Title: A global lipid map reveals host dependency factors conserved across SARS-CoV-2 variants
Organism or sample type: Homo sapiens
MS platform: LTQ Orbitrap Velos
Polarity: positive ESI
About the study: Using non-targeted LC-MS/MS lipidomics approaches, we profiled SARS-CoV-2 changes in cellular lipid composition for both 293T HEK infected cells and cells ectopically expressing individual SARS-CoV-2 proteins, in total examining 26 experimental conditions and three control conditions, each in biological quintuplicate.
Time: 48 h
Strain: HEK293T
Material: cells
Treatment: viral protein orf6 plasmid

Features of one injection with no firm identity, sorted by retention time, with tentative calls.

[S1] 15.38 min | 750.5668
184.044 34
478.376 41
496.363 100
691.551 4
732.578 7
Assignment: Ion formula probably C40H81NO9P+. A better scan would help confirm this.

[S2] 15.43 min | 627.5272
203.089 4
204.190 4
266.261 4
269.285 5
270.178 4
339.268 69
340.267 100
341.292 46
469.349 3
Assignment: Ion formula probably C41H69O4+. The selected precursor is its M+2 isotope peak.

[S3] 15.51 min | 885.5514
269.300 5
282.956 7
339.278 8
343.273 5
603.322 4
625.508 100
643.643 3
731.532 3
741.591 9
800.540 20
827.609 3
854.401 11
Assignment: Likely the lipid PI 38:5 (C47H81O13P, [M+H]+). A better scan would help confirm this. Estimated probability 0.75.
Peak formulas, by exact mass: 625.508 C37H69O7+

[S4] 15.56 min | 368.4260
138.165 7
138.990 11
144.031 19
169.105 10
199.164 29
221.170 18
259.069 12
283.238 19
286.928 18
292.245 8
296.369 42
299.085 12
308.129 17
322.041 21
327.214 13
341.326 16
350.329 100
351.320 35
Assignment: Ion formula probably C25H54N+. Much of the strong signal is not assigned to this ion.

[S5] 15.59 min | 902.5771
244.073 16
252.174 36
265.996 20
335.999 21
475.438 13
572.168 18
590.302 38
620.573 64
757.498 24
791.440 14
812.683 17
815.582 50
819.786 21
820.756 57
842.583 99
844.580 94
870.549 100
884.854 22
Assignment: Ion formula probably C47H85NO13P+.

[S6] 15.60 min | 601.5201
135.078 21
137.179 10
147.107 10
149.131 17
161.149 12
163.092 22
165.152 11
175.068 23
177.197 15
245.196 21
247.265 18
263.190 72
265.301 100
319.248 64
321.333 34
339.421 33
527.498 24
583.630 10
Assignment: Ion formula probably C39H69O4+. A better scan would help confirm this. Much of the strong signal is not assigned to this ion.

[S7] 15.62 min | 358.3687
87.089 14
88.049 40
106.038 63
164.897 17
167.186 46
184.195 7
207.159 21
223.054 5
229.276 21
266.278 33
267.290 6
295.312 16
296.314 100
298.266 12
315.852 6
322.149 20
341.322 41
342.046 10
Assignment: Ion formula probably C22H48NO2+. Much of the strong signal is not assigned to this ion.

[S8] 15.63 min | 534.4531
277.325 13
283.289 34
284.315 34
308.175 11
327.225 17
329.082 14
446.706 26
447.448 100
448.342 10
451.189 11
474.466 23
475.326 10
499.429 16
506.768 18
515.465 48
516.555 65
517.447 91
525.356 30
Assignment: Ion formula probably C33H60NO4+. Much of the strong signal is not assigned to this ion.
